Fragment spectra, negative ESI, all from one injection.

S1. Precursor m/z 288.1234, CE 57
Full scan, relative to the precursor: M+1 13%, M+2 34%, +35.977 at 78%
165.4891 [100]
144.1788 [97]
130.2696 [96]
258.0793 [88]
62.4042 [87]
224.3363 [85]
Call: Composition C11H19ClN5O2-; not identified further. This ion alone may not settle the call. Some main peaks are unassigned, so the spectrum may be mixed. It comes off at 135 s.

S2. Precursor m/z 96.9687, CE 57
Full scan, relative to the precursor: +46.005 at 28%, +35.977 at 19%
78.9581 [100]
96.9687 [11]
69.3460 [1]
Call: Tentative composition CH2ClO3-. A better scan would help confirm this. It comes off at 135 s.
Peak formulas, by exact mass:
  78.9581: CClO2-
  96.9687: precursor

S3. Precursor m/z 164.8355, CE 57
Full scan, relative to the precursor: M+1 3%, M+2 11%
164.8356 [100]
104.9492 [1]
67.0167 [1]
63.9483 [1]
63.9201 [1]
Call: Likely inorganic or metal-containing ion. It comes off at 136 s.

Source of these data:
Mass spectrometer: Thermo Q Exactive HF hybrid Orbitrap
Preparation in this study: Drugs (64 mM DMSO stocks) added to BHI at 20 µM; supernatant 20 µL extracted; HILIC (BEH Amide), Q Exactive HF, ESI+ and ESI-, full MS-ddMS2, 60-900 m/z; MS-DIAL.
Sample metadata: treatment: vehicle (DMSO); run type: medium control; dose: 20 µM; material: bacterial growth medium; medium: Brain Heart Infusion
Project: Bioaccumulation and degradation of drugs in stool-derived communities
